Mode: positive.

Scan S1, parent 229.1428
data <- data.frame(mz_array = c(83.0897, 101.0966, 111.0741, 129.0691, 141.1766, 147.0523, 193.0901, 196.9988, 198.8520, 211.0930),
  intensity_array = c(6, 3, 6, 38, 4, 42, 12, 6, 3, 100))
Best ion formula, uncertain: C12H21O4+. A better scan would help confirm this. Some main peaks are unassigned, so the spectrum may be mixed. Eluted at 19.0 min.

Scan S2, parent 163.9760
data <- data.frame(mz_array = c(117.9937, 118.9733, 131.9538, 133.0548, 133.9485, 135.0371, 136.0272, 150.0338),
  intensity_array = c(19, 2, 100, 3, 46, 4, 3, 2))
Likely inorganic or metal-containing ion. (p = 0.80). Eluted at 19.0 min.

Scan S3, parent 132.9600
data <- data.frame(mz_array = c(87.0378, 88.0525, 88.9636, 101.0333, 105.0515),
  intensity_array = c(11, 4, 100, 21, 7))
Likely inorganic or metal-containing ion. A better scan would help confirm this. (p = 0.78). Eluted at 19.0 min.

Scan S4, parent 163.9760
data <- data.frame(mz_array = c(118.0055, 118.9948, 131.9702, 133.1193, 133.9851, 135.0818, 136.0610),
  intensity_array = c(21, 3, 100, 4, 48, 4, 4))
Likely inorganic or metal-containing ion. A better scan would help confirm this. (p = 0.59). Eluted at 19.0 min.

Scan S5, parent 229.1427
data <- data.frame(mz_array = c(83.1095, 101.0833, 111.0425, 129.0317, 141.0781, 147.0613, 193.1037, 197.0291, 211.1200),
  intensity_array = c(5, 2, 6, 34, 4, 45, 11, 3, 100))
Best ion formula, uncertain: C12H21O4+. A better scan would help confirm this. Some main peaks are unassigned, so the spectrum may be mixed. Eluted at 19.0 min.

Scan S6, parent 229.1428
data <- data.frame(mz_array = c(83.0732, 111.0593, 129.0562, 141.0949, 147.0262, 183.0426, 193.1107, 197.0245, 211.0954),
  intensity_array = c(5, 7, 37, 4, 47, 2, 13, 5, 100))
Best ion formula, uncertain: C12H21O4+. A better scan would help confirm this. Some main peaks are unassigned, so the spectrum may be mixed. Eluted at 19.0 min.

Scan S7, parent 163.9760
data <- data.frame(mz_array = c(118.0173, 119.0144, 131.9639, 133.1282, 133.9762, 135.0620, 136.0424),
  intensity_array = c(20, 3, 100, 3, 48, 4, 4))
Likely inorganic or metal-containing ion. A better scan would help confirm this. (p = 0.71). Eluted at 19.0 min.

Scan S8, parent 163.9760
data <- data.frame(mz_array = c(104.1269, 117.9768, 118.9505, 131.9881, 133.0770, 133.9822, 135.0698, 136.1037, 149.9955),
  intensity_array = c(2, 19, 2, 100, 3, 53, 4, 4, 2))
Likely inorganic or metal-containing ion. A better scan would help confirm this. (p = 0.69). Eluted at 19.0 min.

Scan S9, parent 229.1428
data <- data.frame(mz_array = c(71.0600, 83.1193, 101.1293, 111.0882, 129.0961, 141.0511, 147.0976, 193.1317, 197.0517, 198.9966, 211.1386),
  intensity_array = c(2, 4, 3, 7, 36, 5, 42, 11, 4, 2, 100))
The ion is C12H21O4+. A better scan would help confirm this. Some main peaks are unassigned, so the spectrum may be mixed. Eluted at 19.0 min.

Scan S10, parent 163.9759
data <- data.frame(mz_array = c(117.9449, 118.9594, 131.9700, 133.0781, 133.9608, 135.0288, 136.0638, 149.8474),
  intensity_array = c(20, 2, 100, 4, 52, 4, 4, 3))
Likely inorganic or metal-containing ion. A better scan would help confirm this. (p = 0.60). Eluted at 19.0 min.

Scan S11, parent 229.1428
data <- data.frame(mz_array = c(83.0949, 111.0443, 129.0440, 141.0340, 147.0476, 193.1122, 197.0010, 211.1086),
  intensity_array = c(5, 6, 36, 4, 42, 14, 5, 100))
Best ion formula, uncertain: C12H21O4+. A better scan would help confirm this. Some main peaks are unassigned, so the spectrum may be mixed. Eluted at 19.0 min.

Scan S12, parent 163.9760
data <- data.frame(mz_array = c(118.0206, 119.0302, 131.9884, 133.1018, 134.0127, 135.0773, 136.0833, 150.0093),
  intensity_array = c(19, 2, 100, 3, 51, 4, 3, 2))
Likely inorganic or metal-containing ion. A better scan would help confirm this. (p = 0.62). Eluted at 19.0 min.

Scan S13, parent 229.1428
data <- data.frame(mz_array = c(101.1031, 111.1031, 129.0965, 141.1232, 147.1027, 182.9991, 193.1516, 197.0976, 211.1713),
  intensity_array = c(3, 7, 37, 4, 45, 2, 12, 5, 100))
Best ion formula, uncertain: C12H21O4+. A better scan would help confirm this. Some main peaks are unassigned, so the spectrum may be mixed. Eluted at 19.1 min.

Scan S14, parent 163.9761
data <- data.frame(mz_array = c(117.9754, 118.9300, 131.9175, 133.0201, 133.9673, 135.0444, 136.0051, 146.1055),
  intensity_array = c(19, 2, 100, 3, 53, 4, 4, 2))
Likely inorganic or metal-containing ion. A better scan would help confirm this. (p = 0.67). Eluted at 19.1 min.

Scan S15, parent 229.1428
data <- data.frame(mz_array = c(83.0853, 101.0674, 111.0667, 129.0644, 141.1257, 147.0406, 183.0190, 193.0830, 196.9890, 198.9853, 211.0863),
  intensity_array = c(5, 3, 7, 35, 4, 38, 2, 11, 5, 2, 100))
Best ion formula, uncertain: C12H21O4+. A better scan would help confirm this. Some main peaks are unassigned, so the spectrum may be mixed. Eluted at 19.1 min.

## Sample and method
Organism: Homo sapiens
Instrument: LTQ Orbitrap Velos (Thermo Scientific)
Sample metadata: material: maternal plasma
Data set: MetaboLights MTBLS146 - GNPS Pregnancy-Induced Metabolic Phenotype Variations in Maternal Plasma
